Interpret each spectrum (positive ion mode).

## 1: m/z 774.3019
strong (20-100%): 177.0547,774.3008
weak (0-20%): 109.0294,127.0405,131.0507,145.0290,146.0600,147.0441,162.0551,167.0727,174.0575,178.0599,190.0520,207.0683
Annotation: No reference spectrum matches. Formula: undetermined. Small ions: 109.0294 C6H5O2+. tR 208 s.

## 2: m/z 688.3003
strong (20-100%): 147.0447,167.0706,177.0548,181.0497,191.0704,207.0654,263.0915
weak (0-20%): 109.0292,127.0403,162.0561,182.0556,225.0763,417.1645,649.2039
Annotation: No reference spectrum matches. Formula: undetermined. Small ions: 109.0292 C6H5O2+. tR 219 s.

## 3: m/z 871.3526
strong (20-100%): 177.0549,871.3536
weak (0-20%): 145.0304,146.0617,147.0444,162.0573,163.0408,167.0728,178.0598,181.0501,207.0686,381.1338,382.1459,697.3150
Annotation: Likely formula C47H52N4O11 ([M+Na]+, ion C47H52N4NaO11+). This ion alone may not settle the call. Estimated probability 0.72. tR 229 s.
Fragment ions: 147.0444 C9H7O2+; 167.0728 C12H9N+•; 177.0549 C10H9O3+; 207.0686 C14H9NO+•; 871.3536 C47H52N4NaO11+ (precursor)

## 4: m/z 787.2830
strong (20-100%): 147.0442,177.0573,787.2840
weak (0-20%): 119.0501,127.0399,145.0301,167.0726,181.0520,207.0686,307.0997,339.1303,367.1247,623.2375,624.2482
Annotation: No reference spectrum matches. Formula: undetermined. Small ions: 127.0399 C6H7O3+. tR 232 s.

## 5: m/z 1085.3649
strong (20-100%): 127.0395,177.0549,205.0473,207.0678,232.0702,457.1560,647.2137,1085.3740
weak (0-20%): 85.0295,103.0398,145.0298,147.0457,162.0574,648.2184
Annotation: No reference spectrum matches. Formula: undetermined. Small ions: 127.0395 C6H7O3+, 103.0398 C4H7O3+. tR 242 s.

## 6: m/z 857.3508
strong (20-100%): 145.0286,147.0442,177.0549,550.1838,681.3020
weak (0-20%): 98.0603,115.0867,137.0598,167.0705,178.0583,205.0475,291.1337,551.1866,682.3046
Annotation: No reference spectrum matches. Formula: undetermined. Small ions: 115.0867 C5H11N2O+, 98.0603 C5H8NO+. tR 242 s.

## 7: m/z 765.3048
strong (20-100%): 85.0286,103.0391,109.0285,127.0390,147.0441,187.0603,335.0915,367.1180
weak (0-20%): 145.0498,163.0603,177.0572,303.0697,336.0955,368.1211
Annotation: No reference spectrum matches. Formula: undetermined. Small ions: 103.0391 C4H7O3+, 85.0286 C4H5O2+. tR 256 s.

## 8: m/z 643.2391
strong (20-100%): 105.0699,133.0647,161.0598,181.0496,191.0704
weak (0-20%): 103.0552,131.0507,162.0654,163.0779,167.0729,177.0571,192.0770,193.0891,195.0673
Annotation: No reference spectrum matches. Formula: undetermined. Small ions: 105.0699 C8H9+, 103.0552 C8H7+. tR 263 s.

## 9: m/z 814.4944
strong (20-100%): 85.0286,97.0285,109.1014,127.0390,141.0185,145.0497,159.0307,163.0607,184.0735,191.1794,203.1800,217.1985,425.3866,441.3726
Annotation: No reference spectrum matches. Formula: undetermined. Small ions: 109.1014 C8H13+, 85.0286 C4H5O2+. tR 267 s.

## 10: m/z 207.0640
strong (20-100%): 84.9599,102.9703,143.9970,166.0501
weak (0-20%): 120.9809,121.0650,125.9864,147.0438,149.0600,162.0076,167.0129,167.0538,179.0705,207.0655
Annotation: Reads as calcium adduct ion (CaC5H15N2O4+). Estimated probability 0.87. tR 277 s.

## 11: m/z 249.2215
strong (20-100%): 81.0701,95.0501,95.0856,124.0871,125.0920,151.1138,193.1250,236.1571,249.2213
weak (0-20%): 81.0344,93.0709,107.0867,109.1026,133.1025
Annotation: Composition C17H29O+; not identified further. tR 319 s.

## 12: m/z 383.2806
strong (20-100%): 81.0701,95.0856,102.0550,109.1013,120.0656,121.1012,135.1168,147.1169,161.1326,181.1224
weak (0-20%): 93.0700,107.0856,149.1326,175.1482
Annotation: Tentative composition C22H39O5+. Estimated probability 0.82. tR 332 s.
Fragment ions: 81.0701 C6H9+; 93.0700 C7H9+; 95.0856 C7H11+; 107.0856 C8H11+; 109.1013 C8H13+; 121.1012 C9H13+; 135.1168 C10H15+; 147.1169 C11H15+; 149.1326 C11H17+; 161.1326 C12H17+; 175.1482 C13H19+; 181.1224 C11H17O2+

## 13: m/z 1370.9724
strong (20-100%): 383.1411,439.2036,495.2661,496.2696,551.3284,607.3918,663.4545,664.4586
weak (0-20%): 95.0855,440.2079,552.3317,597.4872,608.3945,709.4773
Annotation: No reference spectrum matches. Formula: undetermined. Small ions: 95.0855 C7H11+. tR 355 s.

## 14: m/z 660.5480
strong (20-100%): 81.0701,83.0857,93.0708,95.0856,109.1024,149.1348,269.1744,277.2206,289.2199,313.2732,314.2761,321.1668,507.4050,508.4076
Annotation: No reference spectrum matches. Formula: undetermined. Small ions: 95.0856 C7H11+, 93.0708 C7H9+, 83.0857 C6H11+, 81.0701 C6H9+. tR 366 s.

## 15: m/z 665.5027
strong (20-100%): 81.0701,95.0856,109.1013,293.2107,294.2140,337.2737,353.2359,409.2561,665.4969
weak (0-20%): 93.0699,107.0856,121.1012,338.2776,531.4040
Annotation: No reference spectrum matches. Formula: undetermined. Small ions: 121.1012 C9H13+, 109.1013 C8H13+, 107.0856 C8H11+, 95.0856 C7H11+, 93.0699 C7H9+, 81.0701 C6H9+. tR 369 s.

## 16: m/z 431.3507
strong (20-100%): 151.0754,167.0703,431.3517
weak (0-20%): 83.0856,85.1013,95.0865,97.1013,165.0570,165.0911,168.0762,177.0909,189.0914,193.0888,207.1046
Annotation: Likely formula C28H46O3 ([M+H]+, ion C28H47O3+). Estimated probability 0.74. tR 410 s.
Ranked candidates for C28H46O3 [M+H]+: CC(=CCC1=C(O)C(C)=C(C)C(=O)C1=O)CCCC(C)CCCC(C)CCCC(C)C, p=25%; CC1=C(C)C2=C(CCC(C)(CCCC(C)CCCC(C)CCCC(C)C)O2)C(=O)C1=O, p=19%; 2-hexadecyl-2,7,8-trimethyl-3,4-dihydrochromene-5,6-dione, CCCCCCCCCCCCCCCCC1(C)CCC2=C(O1)C(C)=C(C)C(=O)C2=O, p=3%; not listed, p=53%
Fragment ions: 83.0856 C6H11+; 85.1013 C6H13+; 95.0865 C7H11+; 97.1013 C7H13+; 151.0754 C9H11O2+; 165.0911 C10H13O2+; 167.0703 C9H11O3+; 177.0909 C11H13O2+; 189.0914 C12H13O2+; 431.3517 C28H47O3+ (precursor)

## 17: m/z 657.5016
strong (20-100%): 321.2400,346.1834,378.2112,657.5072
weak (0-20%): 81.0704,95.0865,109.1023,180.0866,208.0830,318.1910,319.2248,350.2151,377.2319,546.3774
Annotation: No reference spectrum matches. Formula: undetermined. Small ions: 95.0865 C7H11+, 81.0704 C6H9+. tR 414 s.

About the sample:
Organism or sample type: Zea mays with Bacillus subtilis
MS platform: Q-Exactive
Preparation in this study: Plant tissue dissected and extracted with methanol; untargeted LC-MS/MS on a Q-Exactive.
Treatment: Bacillus subtilis inoculation
Material: corn plant tissue
Extract: methanol
Project: Corn-Bacillus Interaction V
Keywords: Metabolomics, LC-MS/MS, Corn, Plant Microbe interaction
